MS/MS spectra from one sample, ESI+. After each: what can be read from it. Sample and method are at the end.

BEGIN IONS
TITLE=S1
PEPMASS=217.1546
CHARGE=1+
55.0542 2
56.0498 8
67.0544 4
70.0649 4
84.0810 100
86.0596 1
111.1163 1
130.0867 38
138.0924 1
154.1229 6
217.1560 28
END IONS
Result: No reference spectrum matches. Formula: undetermined. Small ions: 154.1229 C9H16NO+, 130.0867 C6H12NO2+, 84.0810 C5H10N+, 56.0498 C3H6N+. Often a marker: 84.0810 (lysine or pipecolate immonium); isomers are possible. RT = 11.2 min

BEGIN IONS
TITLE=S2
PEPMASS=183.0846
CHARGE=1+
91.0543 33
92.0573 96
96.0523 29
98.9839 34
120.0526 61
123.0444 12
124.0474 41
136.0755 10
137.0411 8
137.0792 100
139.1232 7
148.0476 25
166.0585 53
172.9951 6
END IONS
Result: Ion formula C9H12NO3+; adduct and structure open. The selected precursor is its M+1 isotope peak. RT = 11.3 min

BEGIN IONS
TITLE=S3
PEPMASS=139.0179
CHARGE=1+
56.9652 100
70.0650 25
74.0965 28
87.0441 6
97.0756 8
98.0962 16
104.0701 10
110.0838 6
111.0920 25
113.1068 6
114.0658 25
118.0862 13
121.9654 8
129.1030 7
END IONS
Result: Likely calcium adduct ion: CaC4H7N2O+. (p = 0.81). RT = 11.6 min

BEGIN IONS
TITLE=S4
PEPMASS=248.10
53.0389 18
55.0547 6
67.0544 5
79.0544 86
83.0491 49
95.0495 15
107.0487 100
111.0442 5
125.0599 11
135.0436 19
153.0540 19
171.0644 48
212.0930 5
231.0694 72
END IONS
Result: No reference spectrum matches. Formula: undetermined. Small ions: 125.0599 C7H9O2+, 111.0442 C6H7O2+, 95.0495 C6H7O+, 83.0491 C5H7O+, 79.0544 C6H7+, 67.0544 C5H7+, 55.0547 C4H7+, 53.0389 C4H5+. RT = 11.3 min

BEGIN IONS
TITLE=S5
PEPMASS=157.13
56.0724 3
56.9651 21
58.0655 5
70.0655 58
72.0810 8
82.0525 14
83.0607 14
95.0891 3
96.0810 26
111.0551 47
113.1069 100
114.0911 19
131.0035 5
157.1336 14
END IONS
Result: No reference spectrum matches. Formula: undetermined. Small ions: 113.1069 C6H13N2+. RT = 11.3 min

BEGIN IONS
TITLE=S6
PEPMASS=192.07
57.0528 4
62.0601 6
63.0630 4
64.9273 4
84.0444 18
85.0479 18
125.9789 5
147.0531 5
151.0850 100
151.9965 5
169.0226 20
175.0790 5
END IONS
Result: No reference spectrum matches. Formula: undetermined. Small ions: 84.0444 C4H6NO+, 62.0601 C2H8NO+. Often a marker: 84.0444 (glutamate or glutamine fragment); isomers are possible. RT = 11.6 min

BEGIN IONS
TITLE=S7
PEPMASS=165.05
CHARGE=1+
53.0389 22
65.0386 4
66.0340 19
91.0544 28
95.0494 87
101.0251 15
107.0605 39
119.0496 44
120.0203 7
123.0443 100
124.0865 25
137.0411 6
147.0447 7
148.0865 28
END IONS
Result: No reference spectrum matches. Formula: undetermined. Small ions: 107.0605 C6H7N2+, 91.0544 C7H7+, 66.0340 C4H4N+, 53.0389 C4H5+. Often a marker: 91.0544 (benzyl or tropylium); isomers are possible. RT = 11.3 min

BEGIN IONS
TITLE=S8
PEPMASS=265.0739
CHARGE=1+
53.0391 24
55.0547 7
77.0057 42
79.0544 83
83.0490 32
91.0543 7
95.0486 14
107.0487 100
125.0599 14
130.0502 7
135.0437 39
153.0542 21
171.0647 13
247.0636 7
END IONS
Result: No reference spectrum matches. Formula: undetermined. Small ions: 125.0599 C7H9O2+, 91.0543 C7H7+, 83.0490 C5H7O+, 79.0544 C6H7+, 55.0547 C4H7+, 53.0391 C4H5+. RT = 11.5 min

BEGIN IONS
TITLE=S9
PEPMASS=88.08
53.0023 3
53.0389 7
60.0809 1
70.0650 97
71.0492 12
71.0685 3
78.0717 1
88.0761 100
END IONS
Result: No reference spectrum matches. Formula: undetermined. RT = 11.4 min

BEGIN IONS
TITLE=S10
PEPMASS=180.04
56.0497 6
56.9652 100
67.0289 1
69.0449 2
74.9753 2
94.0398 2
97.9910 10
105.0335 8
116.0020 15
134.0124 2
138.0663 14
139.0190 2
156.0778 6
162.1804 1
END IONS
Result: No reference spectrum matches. Formula: undetermined. Small ions: 56.0497 C3H6N+. RT = 11.3 min

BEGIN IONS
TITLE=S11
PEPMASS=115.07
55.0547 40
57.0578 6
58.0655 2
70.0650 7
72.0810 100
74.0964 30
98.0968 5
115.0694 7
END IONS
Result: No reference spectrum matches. Formula: undetermined. RT = 11.4 min

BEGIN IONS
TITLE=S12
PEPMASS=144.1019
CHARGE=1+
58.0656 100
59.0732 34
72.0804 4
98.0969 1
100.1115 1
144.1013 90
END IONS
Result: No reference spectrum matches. Formula: undetermined. Small ions: 58.0656 C3H8N+. RT = 11.3 min

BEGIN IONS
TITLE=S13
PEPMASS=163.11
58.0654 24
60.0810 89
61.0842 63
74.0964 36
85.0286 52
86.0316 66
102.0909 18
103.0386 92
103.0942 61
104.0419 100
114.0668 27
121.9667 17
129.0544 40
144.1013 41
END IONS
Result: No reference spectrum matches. Formula: undetermined. Small ions: 58.0654 C3H8N+. RT = 11.3 min

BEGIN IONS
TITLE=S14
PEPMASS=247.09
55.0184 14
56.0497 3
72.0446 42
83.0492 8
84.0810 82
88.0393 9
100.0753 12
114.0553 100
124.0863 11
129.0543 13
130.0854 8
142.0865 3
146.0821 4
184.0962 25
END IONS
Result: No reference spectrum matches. Formula: undetermined. Small ions: 88.0393 C3H6NO2+, 83.0492 C5H7O+, 72.0446 C3H6NO+, 55.0184 C3H3O+. RT = 11.3 min

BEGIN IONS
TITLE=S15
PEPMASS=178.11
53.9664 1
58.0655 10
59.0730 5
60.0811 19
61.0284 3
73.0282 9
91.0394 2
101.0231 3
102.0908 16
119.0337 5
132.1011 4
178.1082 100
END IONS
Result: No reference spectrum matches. Formula: undetermined. Small ions: 60.0811 C3H10N+, 58.0655 C3H8N+. RT = 11.2 min

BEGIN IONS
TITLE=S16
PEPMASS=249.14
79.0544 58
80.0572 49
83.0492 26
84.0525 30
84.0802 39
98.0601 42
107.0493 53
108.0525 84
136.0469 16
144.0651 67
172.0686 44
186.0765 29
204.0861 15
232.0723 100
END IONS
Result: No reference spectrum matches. Formula: undetermined. Small ions: 98.0601 C5H8NO+, 84.0802 C5H10N+, 79.0544 C6H7+. Often a marker: 84.0802 (lysine or pipecolate immonium); isomers are possible. RT = 11.4 min

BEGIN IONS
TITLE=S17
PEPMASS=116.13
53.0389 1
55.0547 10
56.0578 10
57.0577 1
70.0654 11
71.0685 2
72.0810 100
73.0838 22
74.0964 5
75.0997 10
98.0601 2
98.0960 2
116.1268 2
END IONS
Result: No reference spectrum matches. Formula: undetermined. Small ions: 74.0964 C4H12N+, 72.0810 C4H10N+. RT = 11.4 min

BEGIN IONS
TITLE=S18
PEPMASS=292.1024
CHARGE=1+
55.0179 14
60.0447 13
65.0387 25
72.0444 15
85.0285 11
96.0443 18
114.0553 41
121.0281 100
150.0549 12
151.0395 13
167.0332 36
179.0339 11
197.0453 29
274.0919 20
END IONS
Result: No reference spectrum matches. Formula: undetermined. Small ions: 114.0553 C5H8NO2+, 96.0443 C5H6NO+, 85.0285 C4H5O2+, 72.0444 C3H6NO+, 65.0387 C5H5+, 60.0447 C2H6NO+, 55.0179 C3H3O+. RT = 11.3 min

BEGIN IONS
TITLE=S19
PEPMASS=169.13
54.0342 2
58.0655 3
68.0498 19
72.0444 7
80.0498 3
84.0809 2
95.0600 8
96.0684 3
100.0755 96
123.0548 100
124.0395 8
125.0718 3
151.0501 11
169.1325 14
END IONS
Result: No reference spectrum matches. Formula: undetermined. Small ions: 95.0600 C5H7N2+. RT = 11.4 min

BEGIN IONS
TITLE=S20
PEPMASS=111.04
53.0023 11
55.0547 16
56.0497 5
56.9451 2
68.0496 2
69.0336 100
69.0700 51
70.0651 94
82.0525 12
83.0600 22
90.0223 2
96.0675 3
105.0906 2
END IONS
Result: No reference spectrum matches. Formula: undetermined. RT = 11.3 min

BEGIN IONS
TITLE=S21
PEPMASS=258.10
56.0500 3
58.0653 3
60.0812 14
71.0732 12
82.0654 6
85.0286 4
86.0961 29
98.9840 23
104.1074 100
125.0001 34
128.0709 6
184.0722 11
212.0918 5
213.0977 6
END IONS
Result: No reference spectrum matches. Formula: undetermined. Small ions: 128.0709 C6H10NO2+, 104.1074 C5H14NO+, 86.0961 C5H12N+, 82.0654 C5H8N+, 60.0812 C3H10N+. Often a marker: 104.1074 (choline); isomers are possible. RT = 11.6 min

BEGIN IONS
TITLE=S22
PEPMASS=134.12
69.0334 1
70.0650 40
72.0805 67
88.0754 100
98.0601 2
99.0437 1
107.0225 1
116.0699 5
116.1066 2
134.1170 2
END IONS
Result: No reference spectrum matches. Formula: undetermined. RT = 11.3 min

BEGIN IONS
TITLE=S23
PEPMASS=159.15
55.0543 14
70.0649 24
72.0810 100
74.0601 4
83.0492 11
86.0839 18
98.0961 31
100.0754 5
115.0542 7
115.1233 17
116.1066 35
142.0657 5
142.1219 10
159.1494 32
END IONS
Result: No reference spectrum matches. Formula: undetermined. Small ions: 115.1233 C6H15N2+, 98.0961 C6H12N+, 72.0810 C4H10N+, 70.0649 C4H8N+, 55.0543 C4H7+. Often a marker: 70.0649 (proline immonium); isomers are possible. RT = 11.2 min

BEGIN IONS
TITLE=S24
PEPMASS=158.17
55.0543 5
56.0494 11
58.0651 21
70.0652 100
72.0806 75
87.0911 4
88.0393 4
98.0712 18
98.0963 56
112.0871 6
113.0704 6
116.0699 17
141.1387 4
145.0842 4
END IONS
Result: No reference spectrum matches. Formula: undetermined. RT = 11.5 min

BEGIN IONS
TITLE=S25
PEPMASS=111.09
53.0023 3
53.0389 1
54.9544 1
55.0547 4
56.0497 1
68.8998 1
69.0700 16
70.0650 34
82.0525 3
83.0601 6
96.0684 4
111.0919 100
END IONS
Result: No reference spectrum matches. Formula: undetermined. Small ions: 83.0601 C4H7N2+, 70.0650 C4H8N+, 69.0700 C5H9+. Often a marker: 70.0650 (proline immonium); isomers are possible. RT = 11.5 min

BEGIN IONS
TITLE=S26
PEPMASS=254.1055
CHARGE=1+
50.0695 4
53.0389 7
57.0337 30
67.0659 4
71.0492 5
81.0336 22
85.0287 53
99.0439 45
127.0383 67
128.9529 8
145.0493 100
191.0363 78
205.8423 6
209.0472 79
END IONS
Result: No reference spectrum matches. Formula: undetermined. Small ions: 81.0336 C5H5O+, 57.0337 C3H5O+, 53.0389 C4H5+. RT = 11.5 min

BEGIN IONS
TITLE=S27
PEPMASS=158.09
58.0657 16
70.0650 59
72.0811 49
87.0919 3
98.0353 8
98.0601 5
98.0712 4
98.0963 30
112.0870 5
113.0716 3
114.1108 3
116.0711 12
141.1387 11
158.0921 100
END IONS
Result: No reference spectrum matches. Formula: undetermined. Small ions: 98.0353 C3H4N3O+, 87.0919 C4H11N2+, 58.0657 C3H8N+. RT = 11.5 min

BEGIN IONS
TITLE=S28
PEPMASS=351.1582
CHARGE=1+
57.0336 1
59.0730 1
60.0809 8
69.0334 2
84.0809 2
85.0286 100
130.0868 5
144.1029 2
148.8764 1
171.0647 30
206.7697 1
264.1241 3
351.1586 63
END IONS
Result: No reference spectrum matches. Formula: undetermined. Small ions: 130.0868 C6H12NO2+, 85.0286 C4H5O2+, 60.0809 C3H10N+. Often a marker: 85.0286 (the acylcarnitine marker); isomers are possible. RT = 11.4 min

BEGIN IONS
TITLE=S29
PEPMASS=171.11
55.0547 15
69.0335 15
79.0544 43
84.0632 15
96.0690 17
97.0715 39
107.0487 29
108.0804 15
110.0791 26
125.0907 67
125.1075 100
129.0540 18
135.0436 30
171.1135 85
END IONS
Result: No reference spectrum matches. Formula: undetermined. RT = 11.3 min

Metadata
Organism or sample type: Homo sapiens
Instrument: Q Exactive
Study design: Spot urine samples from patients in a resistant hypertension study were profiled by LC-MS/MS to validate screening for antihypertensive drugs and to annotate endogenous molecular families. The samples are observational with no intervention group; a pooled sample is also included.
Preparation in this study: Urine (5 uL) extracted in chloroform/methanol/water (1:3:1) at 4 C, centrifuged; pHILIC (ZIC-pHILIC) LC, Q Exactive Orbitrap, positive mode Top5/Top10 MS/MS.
This injection: material: urine; extract: chloroform/methanol/water (1:3:1); method: pHILIC, Q Exactive, positive mode MS/MS; clinical group: resistant hypertension patients; smoking: ExSmoker
Dataset: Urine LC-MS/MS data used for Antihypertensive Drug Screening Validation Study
